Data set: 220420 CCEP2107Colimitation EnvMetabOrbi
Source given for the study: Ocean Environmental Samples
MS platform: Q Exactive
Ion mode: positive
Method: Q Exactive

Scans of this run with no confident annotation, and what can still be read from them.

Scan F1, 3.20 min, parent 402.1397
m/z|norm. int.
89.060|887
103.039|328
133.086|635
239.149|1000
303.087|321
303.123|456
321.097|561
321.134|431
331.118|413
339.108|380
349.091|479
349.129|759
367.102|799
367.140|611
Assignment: Likely formula C17H20O10 ([M+NH4]+, ion C17H24NO10+).
Annotated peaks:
- 89.060: C4H9O2+
- 103.039: C4H7O3+
- 133.086: C6H13O3+
- 303.087: C16H15O6+ loss of CH9NO4
- 321.097: C16H17O7+ loss of CH7NO3
- 339.108: C16H19O8+ loss of CH5NO2
- 349.091: C17H17O8+ loss of 2 H2O + NH3
- 367.102: C17H19O9+ loss of H2O + NH3

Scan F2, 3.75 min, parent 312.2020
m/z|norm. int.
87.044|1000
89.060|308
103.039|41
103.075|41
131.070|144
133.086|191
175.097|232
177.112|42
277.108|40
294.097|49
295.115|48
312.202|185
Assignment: Likely formula C13H26O7 ([M+NH4]+, ion C13H30NO7+).
Annotated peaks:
- 87.044: C4H7O2+
- 89.060: C4H9O2+
- 103.039: C4H7O3+
- 103.075: C5H11O2+
- 131.070: C6H11O3+ loss of C7H19NO4
- 133.086: C6H13O3+ loss of C7H17NO4
- 177.112: C8H17O4+ loss of C5H13NO3
- 312.202: C13H30NO7+ (precursor)
Ranked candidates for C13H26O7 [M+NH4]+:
- COCCOCCOCCOCCOCCC(=O)OC: 0.29
- OCCOCCOCCOCCOCCOCC1CO1: 0.04
- COCCOCCOCCOCCOCCOCC=O: 0.04
- not listed: 0.63

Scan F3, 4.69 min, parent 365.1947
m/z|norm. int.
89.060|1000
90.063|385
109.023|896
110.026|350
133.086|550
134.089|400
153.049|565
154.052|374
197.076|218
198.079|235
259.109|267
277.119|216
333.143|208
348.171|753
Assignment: Low-mass fragments fit 133.086 C6H13O3+, 89.060 C4H9O2+. Commonly read as 133.086 (polyethylene glycol unit), 89.060 (polyethylene glycol unit), though other structures fit.

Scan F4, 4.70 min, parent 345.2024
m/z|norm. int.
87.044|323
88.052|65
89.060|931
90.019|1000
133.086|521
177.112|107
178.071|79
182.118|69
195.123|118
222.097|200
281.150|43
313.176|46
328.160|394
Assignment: Best ion formula, uncertain: C16H29N2O6+.
Annotated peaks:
- 87.044: C4H7O2+
- 89.060: C4H9O2+
- 90.019: C2H4NO3+
- 133.086: C6H13O3+
- 177.112: C8H17O4+ loss of C8H12N2O2
- 178.071: C6H12NO5+ loss of C10H17NO
- 182.118: C10H16NO2+ loss of C6H13NO4
- 195.123: C8H19O5+ loss of C8H10N2O
- 222.097: C8H16NO6+ loss of C8H13N
- 281.150: C14H21N2O4+ loss of C2H8O2
- 313.176: C15H25N2O5+ loss of CH4O

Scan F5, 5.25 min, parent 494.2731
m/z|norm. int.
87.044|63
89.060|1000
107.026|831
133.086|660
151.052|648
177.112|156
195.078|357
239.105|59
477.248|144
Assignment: Tentatively OCCOCCOCCOCCOCCOCCOCCOCCOCCOCCCl (C20H41ClO10, [M+NH4]+).
Annotated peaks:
- 87.044: C4H7O2+
- 89.060: C4H9O2+
- 107.026: C4H8ClO+
- 133.086: C6H13O3+
- 151.052: C6H12ClO2+
- 177.112: C8H17O4+
- 195.078: C8H16ClO3+
- 239.105: C10H20ClO4+
- 477.248: C20H42ClO10+ loss of NH3
Ranked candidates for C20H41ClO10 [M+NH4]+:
- OCCOCCOCCOCCOCCOCCOCCOCCOCCOCCCl: 0.67
- not listed: 0.33

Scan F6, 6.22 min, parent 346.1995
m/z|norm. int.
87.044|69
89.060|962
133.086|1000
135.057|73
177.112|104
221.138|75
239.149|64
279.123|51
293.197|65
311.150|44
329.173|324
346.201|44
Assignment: Best ion formula, uncertain: C18H29NNaO4+. This ion alone may not settle the call.
Annotated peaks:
- 87.044: C4H7O2+
- 329.173: C18H26NaO4+ loss of NH3
- 346.201: C18H29NNaO4+ (precursor)

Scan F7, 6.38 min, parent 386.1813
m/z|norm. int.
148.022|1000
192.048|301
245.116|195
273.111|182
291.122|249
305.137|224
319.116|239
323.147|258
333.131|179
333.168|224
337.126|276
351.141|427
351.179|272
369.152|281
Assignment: The ion is C18H28NO8+. A better scan would help confirm this.

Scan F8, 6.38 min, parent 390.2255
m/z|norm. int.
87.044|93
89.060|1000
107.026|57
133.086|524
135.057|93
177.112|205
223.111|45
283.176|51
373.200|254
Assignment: Precursor loses NH3 to 373.200. Low-mass fragments fit 133.086 C6H13O3+, 89.060 C4H9O2+, 87.044 C4H7O2+. Commonly read as 133.086 (polyethylene glycol unit), 89.060 (polyethylene glycol unit), though other structures fit.

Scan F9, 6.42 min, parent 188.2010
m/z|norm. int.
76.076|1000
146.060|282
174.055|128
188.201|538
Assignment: Likely formula C11H25NO ([M+H]+, ion C11H26NO+).
Annotated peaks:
- 76.076: C3H10NO+ loss of C8H16
- 188.201: C11H26NO+ (precursor)
Ranked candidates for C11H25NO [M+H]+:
- 3-(octan-3-ylamino)propan-1-ol, CCCCCC(CC)NCCCO: 0.12
- CCCCC(CC)COCCCN: 0.04
- not listed: 0.84

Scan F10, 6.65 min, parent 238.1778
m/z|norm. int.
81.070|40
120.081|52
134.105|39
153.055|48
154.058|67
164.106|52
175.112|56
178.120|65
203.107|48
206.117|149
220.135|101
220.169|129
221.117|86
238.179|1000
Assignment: The ion is C12H25NNaO2+. This ion alone may not settle the call.

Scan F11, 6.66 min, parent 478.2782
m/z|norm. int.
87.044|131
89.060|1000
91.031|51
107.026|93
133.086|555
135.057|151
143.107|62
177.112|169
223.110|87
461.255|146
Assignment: Low-mass fragments fit 143.107 C8H15O2+, 133.086 C6H13O3+, 89.060 C4H9O2+, 87.044 C4H7O2+. Commonly read as 133.086 (polyethylene glycol unit), 89.060 (polyethylene glycol unit), though other structures fit.

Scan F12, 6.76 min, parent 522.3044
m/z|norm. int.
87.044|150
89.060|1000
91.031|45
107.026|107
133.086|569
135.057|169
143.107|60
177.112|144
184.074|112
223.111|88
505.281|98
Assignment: Low-mass fragments fit 143.107 C8H15O2+, 133.086 C6H13O3+, 89.060 C4H9O2+, 87.044 C4H7O2+. Commonly read as 133.086 (polyethylene glycol unit), 89.060 (polyethylene glycol unit), though other structures fit.

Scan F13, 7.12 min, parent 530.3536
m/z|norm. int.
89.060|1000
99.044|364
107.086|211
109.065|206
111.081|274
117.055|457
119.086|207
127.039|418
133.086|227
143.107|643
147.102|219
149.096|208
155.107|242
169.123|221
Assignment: Likely formula C24H48O11 ([M+NH4]+, ion C24H52NO11+). A better scan would help confirm this.
Annotated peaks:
- 89.060: C4H9O2+
- 99.044: C5H7O2+
- 107.086: C8H11+
- 109.065: C7H9O+
- 111.081: C7H11O+
- 117.055: C5H9O3+
- 119.086: C9H11+
- 127.039: C6H7O3+
- 133.086: C6H13O3+
- 143.107: C8H15O2+
- 147.102: C7H15O3+
- 149.096: C10H13O+
- 155.107: C9H15O2+
- 169.123: C10H17O2+

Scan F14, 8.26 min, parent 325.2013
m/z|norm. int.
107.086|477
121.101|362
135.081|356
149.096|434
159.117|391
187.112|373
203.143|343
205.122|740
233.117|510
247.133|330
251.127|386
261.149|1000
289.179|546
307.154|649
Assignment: Likely formula C18H28O5 ([M+H]+, ion C18H29O5+).
Annotated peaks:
- 107.086: C8H11+
- 121.101: C9H13+
- 135.081: C9H11O+ loss of C9H18O4
- 149.096: C10H13O+ loss of C8H16O4
- 159.117: C12H15+ loss of C6H14O5
- 203.143: C14H19O+ loss of C4H10O4
- 205.122: C13H17O2+ loss of C5H12O3
- 247.133: C15H19O3+ loss of C3H10O2
- 251.127: C14H19O4+ loss of C4H10O
- 261.149: C16H21O3+ loss of C2H8O2
- 289.179: C18H25O3+ loss of 2 H2O

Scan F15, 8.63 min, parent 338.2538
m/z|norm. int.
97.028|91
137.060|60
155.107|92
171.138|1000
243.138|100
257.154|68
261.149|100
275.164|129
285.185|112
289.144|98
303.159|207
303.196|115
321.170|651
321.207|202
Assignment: Best ion formula, uncertain: C16H36NO6+. Much of the strong signal is not assigned to this ion.

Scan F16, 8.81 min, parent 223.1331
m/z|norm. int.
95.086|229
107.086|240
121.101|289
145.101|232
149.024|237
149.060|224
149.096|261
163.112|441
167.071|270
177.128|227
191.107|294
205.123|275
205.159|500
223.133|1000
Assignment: The ion is C13H19O3+.
Annotated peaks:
- 95.086: C7H11+ loss of C6H8O3
- 107.086: C8H11+ loss of C5H8O3
- 121.101: C9H13+ loss of C4H6O3
- 145.101: C11H13+ loss of C2H6O3
- 149.060: C9H9O2+ loss of C4H10O
- 149.096: C10H13O+ loss of C3H6O2
- 163.112: C11H15O+ loss of C2H4O2
- 167.071: C9H11O3+ loss of C4H8
- 177.128: C12H17O+ loss of CH2O2
- 191.107: C12H15O2+ loss of CH4O
- 205.123: C13H17O2+ loss of H2O
- 223.133: C13H19O3+ (precursor)

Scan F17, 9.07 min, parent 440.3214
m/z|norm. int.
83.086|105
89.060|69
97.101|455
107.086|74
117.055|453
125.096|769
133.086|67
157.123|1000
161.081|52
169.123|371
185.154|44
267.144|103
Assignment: Best ion formula, uncertain: C21H46NO8+. This spectrum alone may not be enough to confirm it.
Annotated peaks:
- 83.086: C6H11+
- 89.060: C4H9O2+
- 97.101: C7H13+
- 107.086: C8H11+
- 117.055: C5H9O3+
- 125.096: C8H13O+
- 133.086: C6H13O3+
- 157.123: C9H17O2+
- 161.081: C7H13O4+
- 169.123: C10H17O2+
- 185.154: C11H21O2+
- 267.144: C11H23O7+ loss of C10H23NO

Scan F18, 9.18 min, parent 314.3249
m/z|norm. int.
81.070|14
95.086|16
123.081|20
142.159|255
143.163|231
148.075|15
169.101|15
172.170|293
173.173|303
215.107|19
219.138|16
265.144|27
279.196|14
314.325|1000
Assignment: Likely formula C19H40N2O ([M+H]+, ion C19H41N2O+). The selected precursor is its M+1 isotope peak.

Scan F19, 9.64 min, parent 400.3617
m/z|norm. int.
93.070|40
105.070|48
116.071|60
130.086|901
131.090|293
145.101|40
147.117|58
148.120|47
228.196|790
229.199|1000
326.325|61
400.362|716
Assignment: Best ion formula, uncertain: C23H47N2O3+. The selected precursor is its M+1 isotope peak.

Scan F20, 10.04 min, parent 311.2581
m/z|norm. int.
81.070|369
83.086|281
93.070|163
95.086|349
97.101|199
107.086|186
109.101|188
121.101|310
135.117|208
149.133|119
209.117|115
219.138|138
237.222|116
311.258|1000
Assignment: The ion is C19H35O3+.
Annotated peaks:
- 81.070: C6H9+
- 83.086: C6H11+
- 93.070: C7H9+
- 95.086: C7H11+
- 97.101: C7H13+
- 107.086: C8H11+
- 109.101: C8H13+
- 121.101: C9H13+ loss of C10H22O3
- 135.117: C10H15+ loss of C9H20O3
- 149.133: C11H17+ loss of C8H18O3
- 237.222: C16H29O+ loss of C3H6O2
- 311.258: C19H35O3+ (precursor)

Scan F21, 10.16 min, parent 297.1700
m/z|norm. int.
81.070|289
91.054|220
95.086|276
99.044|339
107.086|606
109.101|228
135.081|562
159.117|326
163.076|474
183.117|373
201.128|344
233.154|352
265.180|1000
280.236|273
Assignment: The ion is C16H25O5+.
Annotated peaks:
- 81.070: C6H9+
- 91.054: C7H7+
- 95.086: C7H11+
- 99.044: C5H7O2+ loss of C11H18O3
- 107.086: C8H11+ loss of C8H14O5
- 109.101: C8H13+ loss of C8H12O5
- 135.081: C9H11O+ loss of C7H14O4
- 159.117: C12H15+ loss of C4H10O5
- 163.076: C10H11O2+ loss of C6H14O3
- 183.117: C14H15+ loss of C2H10O5
- 201.128: C14H17O+ loss of C2H8O4
- 233.154: C15H21O2+ loss of CH2O2 + H2O
